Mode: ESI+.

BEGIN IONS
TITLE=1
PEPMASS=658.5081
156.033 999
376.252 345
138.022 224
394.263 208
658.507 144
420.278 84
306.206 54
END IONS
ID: Candidate ion formulas, none certain: C37H72NO6S+ (100% of fragment height). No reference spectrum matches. It comes off at 18.8 min.

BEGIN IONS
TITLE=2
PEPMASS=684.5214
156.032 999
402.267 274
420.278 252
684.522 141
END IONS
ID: C39H74NO6S+; most likely C39H73NO6S as [M+H]+. No structure assigned. (p = 0.74). It comes off at 18.9 min.
Ranked candidates for C39H73NO6S [M+H]+: CCCCCCCCC=CCCCCCCCC(=O)NC(COC(=O)CCCCCCCC=CCCCCCCCC)CS(=O)(=O)O (in silico): 0.08; CCCCCCCCC=CCCCCCCCC(=O)N(CC(O)CS(=O)(=O)O)C(=O)CCCCCCCC=CCCCCCCCC (in silico): 0.03; not listed: 0.89
Peak assignments: 684.522 precursor; 420.278 C21H42NO5S+; 402.267 C21H40NO4S+; 156.032 C3H10NO4S+

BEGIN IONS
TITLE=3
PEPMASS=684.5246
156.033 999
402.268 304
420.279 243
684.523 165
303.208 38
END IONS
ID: C39H74NO6S+; most likely C39H73NO6S as [M+H]+. No structure assigned. (p = 0.74). It comes off at 18.9 min.
Ranked candidates for C39H73NO6S [M+H]+: CCCCCCCCC=CCCCCCCCC(=O)NC(COC(=O)CCCCCCCC=CCCCCCCCC)CS(=O)(=O)O (in silico): 0.08; CCCCCCCCC=CCCCCCCCC(=O)N(CC(O)CS(=O)(=O)O)C(=O)CCCCCCCC=CCCCCCCCC (in silico): 0.03; not listed: 0.89
Peak assignments: 684.523 precursor; 420.279 C21H42NO5S+; 402.268 C21H40NO4S+; 156.033 C3H10NO4S+

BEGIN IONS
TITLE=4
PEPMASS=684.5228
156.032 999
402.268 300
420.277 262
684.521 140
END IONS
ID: C39H74NO6S+; most likely C39H73NO6S as [M+H]+. No structure assigned. (p = 0.74). It comes off at 19.1 min.
Ranked candidates for C39H73NO6S [M+H]+: CCCCCCCCC=CCCCCCCCC(=O)NC(COC(=O)CCCCCCCC=CCCCCCCCC)CS(=O)(=O)O (in silico): 0.08; CCCCCCCCC=CCCCCCCCC(=O)N(CC(O)CS(=O)(=O)O)C(=O)CCCCCCCC=CCCCCCCCC (in silico): 0.03; not listed: 0.89
Peak assignments: 684.521 precursor; 420.277 C21H42NO5S+; 402.268 C21H40NO4S+; 156.032 C3H10NO4S+

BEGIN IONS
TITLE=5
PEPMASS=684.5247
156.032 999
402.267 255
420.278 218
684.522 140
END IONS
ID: C39H74NO6S+; most likely C39H73NO6S as [M+H]+. No structure assigned. (p = 0.74). It comes off at 19.2 min.
Ranked candidates for C39H73NO6S [M+H]+: CCCCCCCCC=CCCCCCCCC(=O)NC(COC(=O)CCCCCCCC=CCCCCCCCC)CS(=O)(=O)O (in silico): 0.08; CCCCCCCCC=CCCCCCCCC(=O)N(CC(O)CS(=O)(=O)O)C(=O)CCCCCCCC=CCCCCCCCC (in silico): 0.03; not listed: 0.89
Peak assignments: 684.522 precursor; 420.278 C21H42NO5S+; 402.267 C21H40NO4S+; 156.032 C3H10NO4S+

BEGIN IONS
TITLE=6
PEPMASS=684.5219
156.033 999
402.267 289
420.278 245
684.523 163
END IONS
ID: C39H74NO6S+; most likely C39H73NO6S as [M+H]+. No structure assigned. (p = 0.74). It comes off at 19.2 min.
Ranked candidates for C39H73NO6S [M+H]+: CCCCCCCCC=CCCCCCCCC(=O)NC(COC(=O)CCCCCCCC=CCCCCCCCC)CS(=O)(=O)O (in silico): 0.08; CCCCCCCCC=CCCCCCCCC(=O)N(CC(O)CS(=O)(=O)O)C(=O)CCCCCCCC=CCCCCCCCC (in silico): 0.03; not listed: 0.89
Peak assignments: 684.523 precursor; 420.278 C21H42NO5S+; 402.267 C21H40NO4S+; 156.033 C3H10NO4S+

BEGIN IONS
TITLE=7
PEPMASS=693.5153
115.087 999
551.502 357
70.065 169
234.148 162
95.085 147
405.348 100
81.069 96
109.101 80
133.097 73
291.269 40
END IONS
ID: Low-mass fragments fit 133.097 C5H13N2O2+, 115.087 C5H11N2O+, 109.101 C8H13+, 95.085 C7H11+, 81.069 C6H9+, 70.065 C4H8N+. Candidate ion formulas, none certain: C36H74N2O8P+ (100% of fragment height). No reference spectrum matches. It comes off at 19.2 min.

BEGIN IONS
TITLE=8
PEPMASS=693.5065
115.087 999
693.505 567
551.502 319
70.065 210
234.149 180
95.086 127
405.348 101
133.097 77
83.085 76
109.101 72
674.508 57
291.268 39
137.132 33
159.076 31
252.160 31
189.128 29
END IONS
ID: Low-mass fragments fit 133.097 C5H13N2O2+, 115.087 C5H11N2O+, 109.101 C8H13+, 95.086 C7H11+, 83.085 C6H11+, 70.065 C4H8N+. Candidate ion formulas, none certain: C39H69N2O8+ (95% of fragment height). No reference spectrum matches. It comes off at 19.2 min.

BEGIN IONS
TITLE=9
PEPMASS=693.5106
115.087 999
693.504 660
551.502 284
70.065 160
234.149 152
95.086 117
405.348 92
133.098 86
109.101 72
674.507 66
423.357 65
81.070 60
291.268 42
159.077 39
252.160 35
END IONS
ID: Low-mass fragments fit 115.087 C5H11N2O+, 109.101 C8H13+, 95.086 C7H11+, 81.070 C6H9+, 70.065 C4H8N+. Formula: undetermined. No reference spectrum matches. It comes off at 19.3 min.

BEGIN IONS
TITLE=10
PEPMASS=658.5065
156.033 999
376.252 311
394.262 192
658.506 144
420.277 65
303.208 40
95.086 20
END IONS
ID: Candidate ion formulas, none certain: C37H72NO6S+ (92% of fragment height). Assuming C37H72NO6S+: peaks explained: 420.277 C21H42NO5S+, 394.262 C19H40NO5S+, 376.252 C19H38NO4S+, 156.033 C3H10NO4S+. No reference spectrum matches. It comes off at 19.3 min.

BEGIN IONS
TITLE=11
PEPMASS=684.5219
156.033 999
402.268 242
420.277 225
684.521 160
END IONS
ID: C39H74NO6S+; most likely C39H73NO6S as [M+H]+. No structure assigned. (p = 0.74). It comes off at 19.4 min.
Ranked candidates for C39H73NO6S [M+H]+: CCCCCCCCC=CCCCCCCCC(=O)NC(COC(=O)CCCCCCCC=CCCCCCCCC)CS(=O)(=O)O (in silico): 0.08; CCCCCCCCC=CCCCCCCCC(=O)N(CC(O)CS(=O)(=O)O)C(=O)CCCCCCCC=CCCCCCCCC (in silico): 0.03; not listed: 0.89
Peak assignments: 684.521 precursor; 420.277 C21H42NO5S+; 402.268 C21H40NO4S+; 156.033 C3H10NO4S+

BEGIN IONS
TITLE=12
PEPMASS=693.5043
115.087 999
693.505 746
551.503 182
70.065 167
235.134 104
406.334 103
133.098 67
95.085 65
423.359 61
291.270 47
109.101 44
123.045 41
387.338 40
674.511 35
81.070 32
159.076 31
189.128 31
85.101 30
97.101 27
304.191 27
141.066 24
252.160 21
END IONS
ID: Candidate ion formulas, none certain: C39H69N2O8+ (91% of fragment height). Assuming C39H69N2O8+: fragment formulas: 551.503 C35H67O4+, 423.359 C25H47N2O3+, 291.270 C20H35O+, 235.134 C14H19O3+, 133.098 C5H13N2O2+, 123.045 C7H7O2+, 115.087 C5H11N2O+, 109.101 C8H13+, 95.085 C7H11+, 70.065 C4H8N+. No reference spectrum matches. It comes off at 19.4 min.

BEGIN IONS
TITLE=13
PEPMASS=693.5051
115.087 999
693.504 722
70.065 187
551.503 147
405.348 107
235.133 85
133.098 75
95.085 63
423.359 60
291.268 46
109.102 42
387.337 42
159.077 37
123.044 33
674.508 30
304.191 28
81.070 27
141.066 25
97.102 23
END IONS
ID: Candidate ion formulas, none certain: C39H69N2O8+ (89% of fragment height). Assuming C39H69N2O8+: peaks explained: 551.503 C35H67O4+, 423.359 C25H47N2O3+, 405.348 C25H45N2O2+, 387.337 C25H43N2O+, 291.268 C20H35O+, 235.133 C14H19O3+, 133.098 C5H13N2O2+, 115.087 C5H11N2O+, 109.102 C8H13+, 95.085 C7H11+, 70.065 C4H8N+. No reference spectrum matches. It comes off at 19.5 min.

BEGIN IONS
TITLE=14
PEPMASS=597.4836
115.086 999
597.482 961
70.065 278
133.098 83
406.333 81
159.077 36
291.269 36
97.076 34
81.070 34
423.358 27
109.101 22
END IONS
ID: Ion formula probably C34H65N2O6+. Class: Carboxylic acids and derivatives. (p = 0.70). It comes off at 19.6 min.
Peak assignments: 597.482 precursor; 406.333 C25H44NO3+ (loss of C9H21NO3); 133.098 C5H13N2O2+; 115.086 C5H11N2O+; 70.065 C4H8N+

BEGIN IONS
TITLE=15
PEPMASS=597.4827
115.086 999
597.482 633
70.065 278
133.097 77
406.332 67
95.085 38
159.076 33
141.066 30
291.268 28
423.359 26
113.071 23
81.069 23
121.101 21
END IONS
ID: Ion formula probably C34H65N2O6+. Class: Carboxylic acids and derivatives. (p = 0.70). It comes off at 19.6 min.
Peak assignments: 597.482 precursor; 406.332 C25H44NO3+ (loss of C9H21NO3); 133.097 C5H13N2O2+; 115.086 C5H11N2O+; 70.065 C4H8N+

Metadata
Source: Epibacterium
Instrument: impact II
Study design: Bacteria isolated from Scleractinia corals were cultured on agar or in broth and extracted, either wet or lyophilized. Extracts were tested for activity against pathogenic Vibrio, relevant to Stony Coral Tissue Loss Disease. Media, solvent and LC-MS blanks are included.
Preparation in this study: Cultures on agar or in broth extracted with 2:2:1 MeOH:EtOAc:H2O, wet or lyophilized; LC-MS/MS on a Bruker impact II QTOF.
Strain: Cnat-2-28
Extract: Lyophilized
Medium: broth
Project: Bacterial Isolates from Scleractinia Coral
